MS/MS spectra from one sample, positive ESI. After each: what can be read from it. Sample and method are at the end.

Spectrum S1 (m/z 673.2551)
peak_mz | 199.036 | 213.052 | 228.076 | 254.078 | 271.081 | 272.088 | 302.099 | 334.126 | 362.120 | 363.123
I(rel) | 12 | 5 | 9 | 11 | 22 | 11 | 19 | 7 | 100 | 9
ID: Formula candidates: C38H42O9P+, score 0.09. Retention time: 2.8 min.

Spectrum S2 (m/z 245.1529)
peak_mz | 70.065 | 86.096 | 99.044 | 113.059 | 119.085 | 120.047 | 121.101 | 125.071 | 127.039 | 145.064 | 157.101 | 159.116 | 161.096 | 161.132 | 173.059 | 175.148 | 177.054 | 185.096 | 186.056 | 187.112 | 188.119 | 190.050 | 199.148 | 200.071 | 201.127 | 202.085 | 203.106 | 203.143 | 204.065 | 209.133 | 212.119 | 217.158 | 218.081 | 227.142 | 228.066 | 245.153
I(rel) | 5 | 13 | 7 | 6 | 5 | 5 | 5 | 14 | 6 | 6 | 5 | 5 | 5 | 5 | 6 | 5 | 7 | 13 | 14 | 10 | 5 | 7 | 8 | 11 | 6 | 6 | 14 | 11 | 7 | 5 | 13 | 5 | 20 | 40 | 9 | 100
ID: Mass differences fit H2O to 227.142, C2H2O to 203.143, C3H6 to 203.106, CH2O2 to 199.148. Low-mass fragments fit 161.132 C12H17+, 159.116 C12H15+, 157.101 C12H13+, 121.101 C9H13+, 119.085 C9H11+, 113.059 C6H9O2+, 99.044 C5H7O2+, 86.096 C5H12N+, 70.065 C4H8N+. Retention time: 2.8 min.

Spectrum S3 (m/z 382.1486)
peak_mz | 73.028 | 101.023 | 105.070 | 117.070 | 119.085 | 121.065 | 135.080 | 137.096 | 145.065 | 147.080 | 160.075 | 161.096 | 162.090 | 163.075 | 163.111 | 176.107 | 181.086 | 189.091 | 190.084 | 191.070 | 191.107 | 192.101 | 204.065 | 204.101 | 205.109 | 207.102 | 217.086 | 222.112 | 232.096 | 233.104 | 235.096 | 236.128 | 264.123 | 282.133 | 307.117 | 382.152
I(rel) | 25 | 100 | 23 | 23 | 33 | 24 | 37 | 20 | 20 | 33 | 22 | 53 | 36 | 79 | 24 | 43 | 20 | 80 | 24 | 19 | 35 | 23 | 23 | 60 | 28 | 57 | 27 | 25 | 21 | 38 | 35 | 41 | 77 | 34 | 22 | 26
label | C3H5O2+ | C4H5O3+ | C8H9+ | C9H9+ | C9H11+ | C8H9O+ | C9H11O+ | C9H13O+ | C10H9O+ | C10H11O+ | C10H10NO+ | C11H13O+ | C10H12NO+ | C10H11O2+ | C11H15O+ | C11H14NO+ | C10H13O3+ | C12H13O2+ | - | C11H11O3+ | C12H15O2+ | C11H14NO2+ | C11H10NO3+ | C12H14NO2+ | C12H15NO2+• | C12H15O3+ | C13H13O3+ | C12H16NO3+ | C13H14NO3+ | C13H15NO3+• | C13H15O4+ | C13H18NO3+ | C14H18NO4+ | C14H20NO5+ | C16H19O6+ (C2H5NO2 lost) | precursor
ID: Ion formula probably C18H24NO8+. Estimated probability 0.84. Retention time: 2.8 min.

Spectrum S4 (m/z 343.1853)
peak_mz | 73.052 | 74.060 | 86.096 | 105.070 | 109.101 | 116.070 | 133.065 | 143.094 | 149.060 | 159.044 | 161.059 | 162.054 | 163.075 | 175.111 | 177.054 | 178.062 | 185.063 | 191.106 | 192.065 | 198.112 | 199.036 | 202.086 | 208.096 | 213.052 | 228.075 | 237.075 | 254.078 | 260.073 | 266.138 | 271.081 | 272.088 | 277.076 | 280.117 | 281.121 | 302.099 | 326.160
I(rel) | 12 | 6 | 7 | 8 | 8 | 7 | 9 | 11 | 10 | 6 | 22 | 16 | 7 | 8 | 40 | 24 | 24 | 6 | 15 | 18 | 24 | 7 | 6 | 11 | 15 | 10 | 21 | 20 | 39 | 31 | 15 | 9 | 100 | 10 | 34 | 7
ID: Probably not a sample metabolite as such: calcium adduct ion, CaC10H31N4O6+. Estimated probability 0.53. Retention time: 2.8 min.

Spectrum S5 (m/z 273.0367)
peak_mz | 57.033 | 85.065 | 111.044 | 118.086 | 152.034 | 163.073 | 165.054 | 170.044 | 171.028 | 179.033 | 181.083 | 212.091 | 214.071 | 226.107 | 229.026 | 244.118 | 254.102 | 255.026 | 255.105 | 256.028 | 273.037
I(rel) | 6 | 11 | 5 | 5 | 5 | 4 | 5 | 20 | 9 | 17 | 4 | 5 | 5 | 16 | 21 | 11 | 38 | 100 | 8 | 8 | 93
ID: Composition C12H10NaO6+; not identified further. This ion alone may not settle the call. Retention time: 2.9 min.

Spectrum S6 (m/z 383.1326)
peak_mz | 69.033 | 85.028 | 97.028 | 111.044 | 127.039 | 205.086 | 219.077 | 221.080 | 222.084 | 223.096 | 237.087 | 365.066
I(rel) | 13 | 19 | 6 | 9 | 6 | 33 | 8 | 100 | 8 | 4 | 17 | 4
label | C4H5O+ | C4H5O2+ | C5H5O2+ | C6H7O2+ | C6H7O3+ | C12H13O3+ | - | C12H13O4+ | - | C12H15O4+ | - | -
ID: Ion formula probably C18H23O9+. Estimated probability 0.80. Retention time: 2.9 min.

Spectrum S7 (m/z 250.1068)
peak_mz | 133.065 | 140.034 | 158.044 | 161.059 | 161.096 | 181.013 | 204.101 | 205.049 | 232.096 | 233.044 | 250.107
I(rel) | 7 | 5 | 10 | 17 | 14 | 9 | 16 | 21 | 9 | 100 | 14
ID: Ion C13H16NO4+, likely [M+H]+ of C13H15NO4; structure open. Much of the strong signal is not assigned to this ion. Retention time: 2.9 min.

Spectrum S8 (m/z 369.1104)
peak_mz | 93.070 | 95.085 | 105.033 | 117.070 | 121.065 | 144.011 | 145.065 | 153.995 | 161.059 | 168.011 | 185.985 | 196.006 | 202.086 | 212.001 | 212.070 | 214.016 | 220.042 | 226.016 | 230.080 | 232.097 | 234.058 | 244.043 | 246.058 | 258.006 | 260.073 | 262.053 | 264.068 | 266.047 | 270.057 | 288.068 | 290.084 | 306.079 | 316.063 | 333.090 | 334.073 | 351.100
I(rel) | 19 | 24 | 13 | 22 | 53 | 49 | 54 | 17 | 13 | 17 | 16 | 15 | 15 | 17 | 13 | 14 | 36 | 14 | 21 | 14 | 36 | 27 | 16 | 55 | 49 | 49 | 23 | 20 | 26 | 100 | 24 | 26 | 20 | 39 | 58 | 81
label | C7H9+ | C7H11+ | C7H5O+ | C9H9+ | C8H9O+ | C5H6NO2S+ | C10H9O+ | C6H4NO2S+ | C10H9O2+ | C7H6NO2S+ | C6H4NO4S+ | C8H6NO3S+ | C12H12NO2+ | C8H6NO4S+ | C13H10NO2+ | C8H8NO4S+ | C11H10NO2S+ | C9H8NO4S+ | C13H12NO3+ | C13H14NO3+ | C12H12NO2S+ | - | C13H12NO2S+ | C9H8NO6S+ | C14H14NO2S+ | C13H12NO3S+ | C13H14NO3S+ | C12H12NO4S+ | C15H12NO2S+ (CH9NO4 lost) | C15H14NO3S+ (CH7NO3 lost) | C15H16NO3S+ (CH5NO3 lost) | C15H16NO4S+ (CH5NO2 lost) | C16H14NO4S+ (2 H2O + NH3 lost) | C16H17N2O4S+ (2 H2O lost) | C16H16NO5S+ (H2O + NH3 lost) | C16H19N2O5S+ (H2O lost)
ID: Ion C16H21N2O6S+, likely [M+H]+ of C16H20N2O6S; structure open. Estimated probability 0.85. Retention time: 2.9 min.

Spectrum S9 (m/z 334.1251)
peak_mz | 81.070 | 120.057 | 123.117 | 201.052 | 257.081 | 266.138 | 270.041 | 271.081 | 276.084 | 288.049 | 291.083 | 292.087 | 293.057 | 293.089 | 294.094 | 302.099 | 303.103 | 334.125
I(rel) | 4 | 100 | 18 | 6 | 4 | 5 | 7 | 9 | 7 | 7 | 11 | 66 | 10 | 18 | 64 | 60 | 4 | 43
label | C6H9+ | C8H8O+• | C9H15+ | C10H10NaO3+ | C15H13O4+ (H8NNaO2 lost) | C14H20NO4+ (CHNaO2 lost) | - | - | C12H15NNaO5+ (C3H6O lost) | - | C13H16NaO6+ (C2H5N lost) | - | - | - | C12H17NNaO6+ (C3H4 lost) | C14H17NNaO5+ (CH4O lost) | - | precursor
ID: Ion C15H21NNaO6+, likely [M+Na]+ of C15H21NO6; structure open. This scan alone may not settle the call. Estimated probability 0.75. Retention time: 3.0 min.
Chance of each structure for C15H21NO6 [M+Na]+: 23% Spirostaphylotrichin X, CCC=C1C=CC(=O)C(O)C12C(=O)N(OC)C(C)(OC)C2O | 4% COCOc1cc(O)c(C(=O)C=CN(C)C)c(OCOC)c1 | 73% not listed

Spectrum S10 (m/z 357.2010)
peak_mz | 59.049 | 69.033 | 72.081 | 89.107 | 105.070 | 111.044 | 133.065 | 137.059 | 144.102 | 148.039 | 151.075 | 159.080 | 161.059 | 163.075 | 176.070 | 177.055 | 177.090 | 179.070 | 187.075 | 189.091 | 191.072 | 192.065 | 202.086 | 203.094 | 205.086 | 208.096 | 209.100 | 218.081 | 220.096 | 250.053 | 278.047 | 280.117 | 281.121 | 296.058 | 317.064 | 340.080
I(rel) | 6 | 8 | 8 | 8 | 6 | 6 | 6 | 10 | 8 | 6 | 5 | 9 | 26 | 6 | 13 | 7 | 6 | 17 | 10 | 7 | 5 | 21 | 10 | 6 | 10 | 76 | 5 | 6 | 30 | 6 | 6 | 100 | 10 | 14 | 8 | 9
label | C3H7O+ | C4H5O+ | C4H10N+ | C4H13N2+ | C8H9+ | C6H7O2+ | C9H9O+ | C8H9O2+ | C7H14NO2+ | C8H6NO2+ | C9H11O2+ | C11H11O+ | C10H9O2+ | C10H11O2+ | C10H10NO2+ | C10H9O3+ | C11H13O2+ | C10H11O3+ | C12H11O2+ | C12H13O2+ | - | C10H10NO3+ | - | - | - | C11H14NO3+ | - | - | - | - | - | C14H18NO5+ (C3H11NO lost) | - | - | - | -
ID: Ion formula probably C17H29N2O6+. Estimated probability 0.58. Retention time: 3.0 min.

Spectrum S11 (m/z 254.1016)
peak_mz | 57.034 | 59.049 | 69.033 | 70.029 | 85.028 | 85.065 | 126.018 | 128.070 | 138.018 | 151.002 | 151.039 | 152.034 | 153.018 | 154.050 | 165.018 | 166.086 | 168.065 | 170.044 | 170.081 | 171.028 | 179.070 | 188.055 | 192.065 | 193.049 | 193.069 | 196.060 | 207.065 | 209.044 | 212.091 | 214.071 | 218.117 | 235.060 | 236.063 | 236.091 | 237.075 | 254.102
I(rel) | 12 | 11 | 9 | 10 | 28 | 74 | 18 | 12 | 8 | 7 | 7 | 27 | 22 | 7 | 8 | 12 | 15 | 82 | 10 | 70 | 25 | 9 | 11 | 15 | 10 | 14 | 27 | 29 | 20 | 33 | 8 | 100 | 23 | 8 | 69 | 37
label | C3H5O+ | C3H7O+ | C4H5O+ | C3H4NO+ | C4H5O2+ | C5H9O+ | C5H4NO3+ | C6H10NO2+ | C6H4NO3+ | - | C8H7O3+ | C7H6NO3+ | C7H5O4+ | C7H8NO3+ | C8H5O4+ (C4H11NO lost) | C9H12NO2+ (C3H4O3 lost) | C8H10NO3+ (C4H6O2 lost) | C7H8NO4+ (C5H8O lost) | C8H12NO3+ (C4H4O2 lost) | C7H7O5+ (C5H9N lost) | C10H11O3+ (C2H5NO2 lost) | C7H10NO5+ (C5H6 lost) | C10H10NO3+ (C2H6O2 lost) | C10H9O4+ (C2H7NO lost) | - | C9H10NO4+ (C3H6O lost) | C11H11O4+ (CH5NO lost) | C10H9O5+ (C2H7N lost) | C10H14NO4+ (C2H2O lost) | C9H12NO5+ (C3H4 lost) | - | - | - | C12H14NO4+ (H2O lost) | C12H13O5+ (NH3 lost) | precursor
ID: Ion C12H16NO5+, likely [M+H]+ of C12H15NO5; structure open. Estimated probability 0.72. Retention time: 3.0 min.

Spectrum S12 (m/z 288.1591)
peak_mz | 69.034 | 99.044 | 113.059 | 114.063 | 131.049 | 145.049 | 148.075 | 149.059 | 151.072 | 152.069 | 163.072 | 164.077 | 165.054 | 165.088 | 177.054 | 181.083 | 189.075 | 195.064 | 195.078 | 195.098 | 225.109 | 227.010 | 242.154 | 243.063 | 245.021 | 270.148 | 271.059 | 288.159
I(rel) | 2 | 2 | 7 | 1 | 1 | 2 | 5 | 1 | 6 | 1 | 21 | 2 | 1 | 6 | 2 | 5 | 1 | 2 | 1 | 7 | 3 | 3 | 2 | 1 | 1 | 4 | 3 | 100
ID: Ion formula probably C17H22NO3+. Retention time: 3.0 min.

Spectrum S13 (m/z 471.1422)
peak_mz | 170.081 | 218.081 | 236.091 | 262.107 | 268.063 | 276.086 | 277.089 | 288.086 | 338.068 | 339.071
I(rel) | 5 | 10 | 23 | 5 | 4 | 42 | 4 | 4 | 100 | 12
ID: Formula candidates: C20H27N2O9S+, score 0.65. Under C20H27N2O9S+: fragment formulas: 338.068 C15H16NO6S+, 288.086 C15H14NO5+, 276.086 C14H14NO5+, 268.063 C12H14NO4S+, 262.107 C14H16NO4+, 236.091 C12H14NO4+, 218.081 C12H12NO3+, 170.081 C8H12NO3+. Retention time: 3.0 min.

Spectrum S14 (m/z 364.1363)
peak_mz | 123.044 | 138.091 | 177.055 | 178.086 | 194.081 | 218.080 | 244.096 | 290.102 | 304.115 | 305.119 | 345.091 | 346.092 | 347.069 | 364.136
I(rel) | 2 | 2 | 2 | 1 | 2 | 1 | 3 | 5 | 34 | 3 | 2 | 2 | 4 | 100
label | C7H7O2+ | C8H12NO+ | C10H9O3+ | C10H12NO2+ | C10H12NO3+ | - | C14H14NO3+ | C15H16NO5+ (CH7NaO2 lost) | C14H19NNaO5+ (C2H4O2 lost) | - | - | - | - | precursor
ID: Ion formula probably C16H23NNaO7+. This scan alone may not settle the call. Estimated probability 0.69. Retention time: 3.0 min.

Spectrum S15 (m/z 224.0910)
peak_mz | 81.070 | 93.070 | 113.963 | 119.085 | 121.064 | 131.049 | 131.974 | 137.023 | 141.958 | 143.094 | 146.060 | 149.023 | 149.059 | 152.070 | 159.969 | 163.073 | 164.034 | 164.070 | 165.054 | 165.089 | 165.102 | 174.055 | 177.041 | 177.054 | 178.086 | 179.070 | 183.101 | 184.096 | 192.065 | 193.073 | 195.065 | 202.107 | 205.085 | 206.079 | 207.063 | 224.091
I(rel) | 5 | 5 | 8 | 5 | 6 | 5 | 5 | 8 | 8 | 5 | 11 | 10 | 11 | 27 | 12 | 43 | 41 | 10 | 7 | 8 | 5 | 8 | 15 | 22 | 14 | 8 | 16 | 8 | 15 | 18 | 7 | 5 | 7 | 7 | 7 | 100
label | C6H9+ | C7H9+ | - | C9H11+ | C8H9O+ | C9H7O+ (C2H7NO3 lost) | - | C7H5O3+ (C4H9NO lost) | - | - | C9H8NO+ (C2H6O3 lost) | C8H5O3+ (C3H9NO lost) | C9H9O2+ (C2H5NO2 lost) | C8H10NO2+ (C3H4O2 lost) | - | - | C8H6NO3+ (C3H8O lost) | C9H10NO2+ (C2H4O2 lost) | C9H9O3+ (C2H5NO lost) | - | - | C10H8NO2+ (CH6O2 lost) | C9H7NO3+• | C10H9O3+ (CH5NO lost) | C10H12NO2+ (CH2O2 lost) | C10H11O3+ (CH3NO lost) | - | - | C10H10NO3+ (CH4O lost) | C10H11NO3+• | C10H11O4+ (CH3N lost) | - | - | - | - | precursor
ID: Ion formula probably C11H14NO4+. Estimated probability 0.56. Retention time: 3.0 min.

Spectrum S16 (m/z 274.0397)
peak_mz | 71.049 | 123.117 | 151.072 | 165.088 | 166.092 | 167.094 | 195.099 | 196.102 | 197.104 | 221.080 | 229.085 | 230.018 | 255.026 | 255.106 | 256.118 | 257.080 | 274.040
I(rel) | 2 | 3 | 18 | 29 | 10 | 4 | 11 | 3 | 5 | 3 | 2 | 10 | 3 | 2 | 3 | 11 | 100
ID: Low-mass fragments fit 71.049 C4H7O+. Retention time: 3.1 min.

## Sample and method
Organism or sample type: Alternaria
Acquired on: Q Exactive
Sample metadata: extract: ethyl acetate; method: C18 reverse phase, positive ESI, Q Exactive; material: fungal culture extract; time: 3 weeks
Title: Chemical and Genetic Fungal Diversity
Repository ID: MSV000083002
